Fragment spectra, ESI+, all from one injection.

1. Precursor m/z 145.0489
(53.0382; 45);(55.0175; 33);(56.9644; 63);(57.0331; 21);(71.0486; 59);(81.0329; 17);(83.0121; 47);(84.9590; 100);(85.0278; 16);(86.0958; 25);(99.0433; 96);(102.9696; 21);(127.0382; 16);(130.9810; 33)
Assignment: Precursor loses CH2O2 to 99.0433, C2H4O2 to 85.0278, CH2O2 + H2O to 81.0329, C2H2O3 to 71.0486. Fragments with one fitting formula: 127.0382 C6H7O3+, 99.0433 C5H7O2+, 85.0278 C4H5O2+, 83.0121 C4H3O2+, 81.0329 C5H5O+, 71.0486 C4H7O+, 57.0331 C3H5O+, 55.0175 C3H3O+, 53.0382 C4H5+. No formula scored well. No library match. RT = 2.0 min

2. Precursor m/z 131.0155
(55.0175; 18) "C3H3O+ (C2H4OS lost)";(56.9644; 38);(57.9868; 4);(58.9946; 100) "C2H3S+ (C3H4O2 lost)";(61.0102; 46) "C2H5S+ (C3H2O2 lost)";(71.0122; 4);(80.9445; 6);(84.9591; 25);(85.0100; 39) "C4H5S+ (CH2O2 lost)";(85.0278; 8) "C4H5O2+ (CH2S lost)";(85.0835; 8);(89.0049; 15) "C3H5OS+ (C2H2O lost)";(91.0536; 13);(116.9654; 8)
Assignment: Best ion formula, uncertain: C5H7O2S+. RT = 2.0 min

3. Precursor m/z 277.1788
(56.9643; 15);(57.0694; 42) "C4H9+";(84.9589; 9);(93.0691; 5) "C7H9+";(98.9745; 4);(107.0847; 4);(124.9900; 9);(143.0008; 17);(158.9264; 5);(161.0114; 11);(179.1057; 24) "C11H15O2+ (C6H10O lost)";(205.0014; 6);(235.1683; 100) "C15H23O2+ (C2H2O lost)";(277.1790; 37) "C17H25O3+ (precursor)"
Assignment: Ion C17H25O3+, likely [M+H]+ of C17H24O3; structure open. RT = 2.0 min.
Possible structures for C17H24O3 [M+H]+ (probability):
  (2,6-ditert-butyl-4-formylphenyl) acetate, CC(=O)Oc1c(C(C)(C)C)cc(C=O)cc1C(C)(C)C 28%
  (2,4-ditert-butyl-6-formylphenyl) acetate, CC(=O)Oc1c(C=O)cc(C(C)(C)C)cc1C(C)(C)C 5%
  (3,6-ditert-butyl-2-formylphenyl) acetate, CC(=O)Oc1c(C(C)(C)C)ccc(C(C)(C)C)c1C=O 3%
  CC(=O)OC=C1C=C(C(C)(C)C)C(=O)C(C(C)(C)C)=C1 3%
  not listed 61%

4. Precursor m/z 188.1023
(55.0539; 5) "C4H7+";(56.0491; 11) "C3H6N+";(56.9644; 7);(57.0330; 7) "C3H5O+";(57.0695; 13) "C4H9+";(58.0648; 7) "C3H8N+";(60.0552; 14);(67.0537; 20) "C5H7+";(84.0802; 100) "C5H10N+";(85.0641; 33) "C5H9O+";(100.0748; 5) "C5H10NO+ (C2H4N2O2 lost)";(142.0859; 8);(144.1127; 5) "C6H14N3O+ (CO2 lost)";(188.1033; 7) "C7H14N3O3+ (precursor)"
Assignment: Ion C7H14N3O3+, likely [M+H]+ of C7H13N3O3; structure open. RT = 2.0 min.
Possible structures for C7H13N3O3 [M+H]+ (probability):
  6-(diaminomethylideneamino)-2-oxohexanoic acid, NC(N)=NCCCCC(=O)C(=O)O 37%
  5-guanidino-3-methyl-2-oxopentanoic acid, CC(CCNC(=N)N)C(=O)C(=O)O 10%
  not listed 53%

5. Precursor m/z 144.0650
(55.0539; 15) "C4H7+ (C2H3NO3 lost)";(56.0491; 15) "C3H6N+ (C3H4O3 lost)";(56.9645; 6);(58.0647; 6) "C3H8N+ (C3H2O3 lost)";(70.0646; 51) "C4H8N+ (C2H2O3 lost)";(84.0437; 15) "C4H6NO+ (C2H4O2 lost)";(84.0801; 14);(88.0386; 6) "C3H6NO2+ (C3H4O lost)";(96.0439; 6) "C5H6NO+ (CH4O2 lost)";(98.0593; 74) "C5H8NO+ (CH2O2 lost)";(98.0957; 100);(126.0540; 8) "C6H8NO2+ (H2O lost)";(129.9850; 9);(144.0648; 26) "C6H10NO3+ (precursor)"
Assignment: Ion formula C6H10NO3+; adduct and structure open. RT = 2.0 min

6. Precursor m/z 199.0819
(55.0539; 14) "C4H7+";(56.9643; 11);(69.0693; 11) "C5H9+";(72.0551; 8);(74.0958; 25);(124.0499; 32) "C5H6N3O+ (C2H5NO2 lost)";(130.9812; 6);(138.0654; 15) "C6H8N3O+ (CH3NO2 lost)";(142.0602; 15) "C5H8N3O2+ (C2H3NO lost)";(143.0848; 6);(144.9967; 7);(157.0714; 59) "C5H9N4O2+ (C2H2O lost)";(168.0397; 7) "C6H6N3O3+ (CH5N lost)";(181.0714; 100) "C7H9N4O2+ (H2O lost)"
Assignment: [M+H]+ of C7H10N4O3; best candidate, uncertain: 5-Acetylamino-6-amino-3-methyluracil, CC(=O)Nc1c(N)[nH]c(=O)n(C)c1=O. RT = 2.0 min.
Possible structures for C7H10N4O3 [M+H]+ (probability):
  5-Acetylamino-6-amino-3-methyluracil, CC(=O)Nc1c(N)[nH]c(=O)n(C)c1=O 58%
  6-amino-5[N-methylformylamino]-1-methyluracil, CC(=O)Nc1c(O)nc(=O)n(C)c1N 6%
  2-hydroxy-1,7-dimethyl-3,9-dihydro-2H-purine-6,8-dione, CN1C(=O)c2c([nH]c(=O)n2C)NC1O 5%
  not listed 31%

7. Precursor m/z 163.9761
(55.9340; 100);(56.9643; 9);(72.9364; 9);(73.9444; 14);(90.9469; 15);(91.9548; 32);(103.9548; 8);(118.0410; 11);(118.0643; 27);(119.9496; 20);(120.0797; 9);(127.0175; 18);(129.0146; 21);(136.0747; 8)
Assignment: Reads as iron adduct ion (FeC3H8O4+). RT = 2.0 min

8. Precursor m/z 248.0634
(56.9643; 11);(67.0539; 6) "C5H7+";(84.9590; 11);(93.0692; 8) "C7H9+";(121.0311; 12);(121.1002; 8);(134.0316; 55) "C4H5N3NaO+";(230.0529; 13) "C9H9N3NaO3+ (H2O lost)";(230.1383; 10);(248.0632; 100) "C9H11N3NaO4+ (precursor)"
Assignment: Ion C9H11N3NaO4+, likely [M+Na]+ of C9H11N3O4; structure open. RT = 2.0 min.
Possible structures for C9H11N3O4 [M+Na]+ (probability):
  Ancitabine, N=c1ccn2c(n1)OC1C(O)C(CO)OC12 33%
  3'-deoxy-3',4'-didehydro-cytidine, Nc1ccn(C2OC(CO)=CC2O)c(=O)n1 15%
  N=c1ccn(C2OCC(=O)CC2O)c(O)n1 (in silico) 3%
  not listed 49%

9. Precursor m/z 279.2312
(55.0541; 13) "C4H7+";(57.0695; 23) "C4H9+";(67.0537; 61) "C5H7+";(69.0695; 13) "C5H9+";(79.0536; 14) "C6H7+";(81.0693; 59) "C6H9+";(93.0693; 16) "C7H9+";(95.0849; 51) "C7H11+";(107.0848; 11) "C8H11+";(109.1003; 26) "C8H13+";(121.1004; 10) "C9H13+";(149.0225; 100);(219.0565; 15);(279.2310; 10) "C18H31O2+ (precursor)"
Assignment: Ion formula C18H31O2+; adduct and structure open. Class: Fatty Acyls. RT = 2.0 min

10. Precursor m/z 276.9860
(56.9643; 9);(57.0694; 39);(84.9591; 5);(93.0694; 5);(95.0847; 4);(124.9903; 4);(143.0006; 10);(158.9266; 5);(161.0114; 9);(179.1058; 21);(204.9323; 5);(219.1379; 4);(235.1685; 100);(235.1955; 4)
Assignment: Reads as calcium adduct ion (CaC7H9O9+). A better scan would help confirm this. RT = 2.0 min

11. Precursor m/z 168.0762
(55.9340; 50);(56.9643; 18);(69.0442; 37) "C3H5N2+ (C4H5NO2 lost)";(84.9590; 34);(91.9548; 34);(94.0645; 23) "C6H8N+ (CH2N2O2 lost)";(96.0437; 90) "C5H6NO+ (C2H4N2O lost)";(109.0753; 23) "C6H9N2+ (CHNO2 lost)";(112.0860; 24) "C5H10N3+ (C2O2 lost)";(114.0653; 16) "C4H8N3O+ (C3H2O lost)";(122.0595; 19);(140.0810; 100) "C6H10N3O+ (CO lost)";(150.0541; 16);(168.0781; 20)
Assignment: Best ion formula, uncertain: C7H10N3O2+. A better scan would help confirm this. RT = 2.0 min

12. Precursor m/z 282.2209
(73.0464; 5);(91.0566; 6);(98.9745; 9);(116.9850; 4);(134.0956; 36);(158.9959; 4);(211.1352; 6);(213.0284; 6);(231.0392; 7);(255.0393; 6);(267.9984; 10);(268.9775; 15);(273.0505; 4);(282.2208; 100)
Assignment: Ion formula C20H28N+; adduct and structure open. RT = 2.0 min

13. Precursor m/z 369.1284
(57.0697; 27) "C4H9+";(69.0696; 28) "C5H9+";(81.0695; 54) "C6H9+";(83.0851; 30) "C6H11+";(95.0851; 71) "C7H11+";(107.0850; 26) "C8H11+";(109.1007; 71) "C8H13+";(133.1006; 28) "C10H13+";(135.1162; 56) "C10H15+";(147.1162; 100) "C11H15+";(149.1318; 27) "C11H17+";(161.1318; 65) "C12H17+";(175.1474; 29) "C13H19+";(193.0964; 32) "C10H13N2O2+"
Assignment: Best ion formula, uncertain: C16H21N2O8+. This spectrum alone may not be enough to confirm it. RT = 2.0 min

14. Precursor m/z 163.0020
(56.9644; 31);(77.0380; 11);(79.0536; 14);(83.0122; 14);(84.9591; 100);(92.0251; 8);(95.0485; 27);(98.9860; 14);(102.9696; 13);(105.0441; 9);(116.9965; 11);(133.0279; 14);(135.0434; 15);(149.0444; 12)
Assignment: Reads as calcium adduct ion (CaC2H7N2O4+). RT = 2.0 min

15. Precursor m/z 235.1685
(55.0540; 8) "C4H7+";(56.9643; 10);(57.0695; 100) "C4H9+";(67.0537; 13) "C5H7+";(81.0694; 12) "C6H9+";(84.9590; 12);(91.0536; 8) "C7H7+";(93.0694; 8) "C7H9+";(95.0849; 14) "C7H11+";(109.1002; 7) "C8H13+";(112.9902; 10);(133.1003; 6) "C10H13+";(179.1059; 49) "C11H15O2+ (C4H8 lost)";(235.1684; 100) "C15H23O2+ (precursor)"
Assignment: [M+H]+ of C15H22O2; a weak lead is 3,5-Ditert-butyl-4-hydroxybenzaldehyde, CC(C)(C)c1cc(C=O)cc(C(C)(C)C)c1O or something close to it. RT = 2.0 min.
Possible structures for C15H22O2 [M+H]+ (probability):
  3,5-Ditert-butyl-4-hydroxybenzaldehyde, CC(C)(C)c1cc(C=O)cc(C(C)(C)C)c1O 36%
  3,5-Di-tert-butylsalicylaldehyde, CC(C)(C)c1cc(C=O)c(O)c(C(C)(C)C)c1 12%
  not listed 52%

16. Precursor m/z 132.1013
(55.0540; 6) "C4H7+ (C2H7NO2 lost)";(55.9340; 43);(55.9449; 8);(56.0491; 9) "C3H6N+ (C3H8O2 lost)";(56.9644; 7);(58.0648; 14) "C3H8N+ (C3H6O2 lost)";(58.9945; 8);(69.0693; 21) "C5H9+ (CH5NO2 lost)";(86.0052; 16);(86.0593; 14) "C4H8NO+ (C2H6O lost)";(86.0957; 100) "C5H12N+ (CH2O2 lost)";(92.0569; 7);(103.9104; 6);(117.0565; 26)
Assignment: [M+H]+ of C6H13NO2; a weak lead is Isoleucine, CCC(C)C(N)C(=O)O or something close to it. Class: Carboxylic acids and derivatives. RT = 2.0 min.
Possible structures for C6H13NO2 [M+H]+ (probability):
  Isoleucine, CCC(C)C(N)C(=O)O 52%
  Leucine, CC(C)CC(N)C(=O)O 5%
  not listed 43%

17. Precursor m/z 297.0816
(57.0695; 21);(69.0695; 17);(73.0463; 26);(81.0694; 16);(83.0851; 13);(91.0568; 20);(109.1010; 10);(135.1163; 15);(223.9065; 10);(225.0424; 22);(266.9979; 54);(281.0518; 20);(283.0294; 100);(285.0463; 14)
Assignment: Fragments with one fitting formula: 83.0851 C6H11+, 81.0694 C6H9+, 69.0695 C5H9+, 57.0695 C4H9+. No formula scored well. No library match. RT = 2.0 min

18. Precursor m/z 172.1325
(55.0537; 8) "C4H7+";(56.9644; 6);(58.0647; 21) "C3H8N+";(68.0489; 5) "C4H6N+";(70.0646; 10) "C4H8N+";(72.0801; 5) "C4H10N+";(82.0644; 6) "C5H8N+ (C4H10O2 lost)";(84.0437; 7) "C4H6NO+ (C5H12O lost)";(98.0959; 7) "C6H12N+ (C3H6O2 lost)";(112.0750; 10) "C6H10NO+ (C3H8O lost)";(114.0547; 6) "C5H8NO2+ (C4H10 lost)";(126.0907; 14) "C7H12NO+ (C2H6O lost)";(129.9843; 5);(172.1324; 100) "C9H18NO2+ (precursor)"
Assignment: Ion C9H18NO2+, likely [M+H]+ of C9H17NO2; structure open. RT = 2.0 min

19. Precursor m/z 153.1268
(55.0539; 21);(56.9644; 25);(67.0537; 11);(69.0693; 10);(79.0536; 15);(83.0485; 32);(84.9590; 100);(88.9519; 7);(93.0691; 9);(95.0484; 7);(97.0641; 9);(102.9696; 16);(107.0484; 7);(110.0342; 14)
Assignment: Ion C10H17O+, likely [M+H]+ of C10H16O; structure open. Much of the strong signal is not assigned to this ion. RT = 2.1 min

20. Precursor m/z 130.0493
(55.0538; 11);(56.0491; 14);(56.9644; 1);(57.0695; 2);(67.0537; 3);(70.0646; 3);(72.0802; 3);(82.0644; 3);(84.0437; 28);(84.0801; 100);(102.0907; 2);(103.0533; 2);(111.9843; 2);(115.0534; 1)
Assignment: Ion C5H8NO3+, likely [M+H]+ of C5H7NO3; structure open. Much of the strong signal is not assigned to this ion. RT = 2.1 min

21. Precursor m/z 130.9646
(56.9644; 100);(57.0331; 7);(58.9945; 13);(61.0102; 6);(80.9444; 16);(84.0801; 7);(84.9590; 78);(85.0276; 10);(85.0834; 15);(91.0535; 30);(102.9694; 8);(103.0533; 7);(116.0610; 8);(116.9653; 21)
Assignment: Likely inorganic or metal-containing ion. A better scan would help confirm this. RT = 2.1 min

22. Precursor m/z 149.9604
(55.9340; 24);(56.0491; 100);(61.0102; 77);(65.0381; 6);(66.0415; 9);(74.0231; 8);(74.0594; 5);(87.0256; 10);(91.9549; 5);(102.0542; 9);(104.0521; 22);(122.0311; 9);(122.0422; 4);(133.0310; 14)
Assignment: Reads as iron adduct ion (FeC2H6O4+). A better scan would help confirm this. RT = 2.1 min

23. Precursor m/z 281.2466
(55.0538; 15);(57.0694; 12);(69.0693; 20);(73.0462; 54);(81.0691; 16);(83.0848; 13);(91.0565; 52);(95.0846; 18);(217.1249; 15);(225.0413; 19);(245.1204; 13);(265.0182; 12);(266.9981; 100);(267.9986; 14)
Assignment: Ion formula C18H33O2+; adduct and structure open. Much of the strong signal is not assigned to this ion. RT = 2.1 min

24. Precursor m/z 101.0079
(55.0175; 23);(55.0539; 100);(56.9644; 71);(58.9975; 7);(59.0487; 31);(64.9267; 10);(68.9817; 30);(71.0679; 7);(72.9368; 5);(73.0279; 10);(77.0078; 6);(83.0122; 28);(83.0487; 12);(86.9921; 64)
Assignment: Precursor loses CH4O to 68.9817. No formula scored well. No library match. RT = 2.1 min

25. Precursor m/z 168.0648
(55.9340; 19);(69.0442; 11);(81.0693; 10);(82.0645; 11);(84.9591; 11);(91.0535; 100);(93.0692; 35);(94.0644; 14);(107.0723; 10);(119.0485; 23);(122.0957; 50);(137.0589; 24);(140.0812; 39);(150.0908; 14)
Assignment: Ion formula C8H10NO3+; adduct and structure open. RT = 2.1 min

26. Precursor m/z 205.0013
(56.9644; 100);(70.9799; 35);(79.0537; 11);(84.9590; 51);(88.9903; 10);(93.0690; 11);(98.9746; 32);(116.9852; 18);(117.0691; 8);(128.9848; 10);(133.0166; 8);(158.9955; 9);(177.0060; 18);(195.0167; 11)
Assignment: Reads as calcium adduct ion (CaC5H9O6+). RT = 2.1 min

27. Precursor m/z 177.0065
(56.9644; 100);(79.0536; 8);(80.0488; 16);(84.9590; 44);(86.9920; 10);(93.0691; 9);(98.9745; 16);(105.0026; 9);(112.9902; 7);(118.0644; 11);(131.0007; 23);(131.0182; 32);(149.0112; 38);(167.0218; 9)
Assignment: Likely metal adduct ion. RT = 2.1 min

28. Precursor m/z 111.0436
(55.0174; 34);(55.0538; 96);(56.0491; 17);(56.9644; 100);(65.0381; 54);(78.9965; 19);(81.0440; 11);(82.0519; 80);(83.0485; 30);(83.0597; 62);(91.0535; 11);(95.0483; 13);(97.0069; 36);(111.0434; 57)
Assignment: Ion C6H7O2+, likely [M+H]+ of C6H6O2; structure open. RT = 2.1 min

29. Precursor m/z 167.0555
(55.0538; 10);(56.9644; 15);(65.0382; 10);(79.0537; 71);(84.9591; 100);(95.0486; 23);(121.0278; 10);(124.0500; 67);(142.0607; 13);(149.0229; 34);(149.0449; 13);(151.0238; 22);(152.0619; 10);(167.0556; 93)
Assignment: Precursor loses H2O to 149.0449, HNCO to 124.0500. Fragments with one fitting formula: 149.0449 C6H5N4O+, 124.0500 C5H6N3O+, 95.0486 C6H7O+. No formula scored well. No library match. RT = 2.1 min

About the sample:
Sample origin: Homo sapiens
Mass spectrometer: Orbitrap Fusion Lumos
Preparation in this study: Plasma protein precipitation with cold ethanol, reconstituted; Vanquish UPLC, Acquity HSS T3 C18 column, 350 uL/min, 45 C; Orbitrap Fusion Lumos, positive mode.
Material: plasma (NIST SRM 1950)
Method: C18 HSS T3, positive mode
Extract: cold ethanol protein precipitation
Study: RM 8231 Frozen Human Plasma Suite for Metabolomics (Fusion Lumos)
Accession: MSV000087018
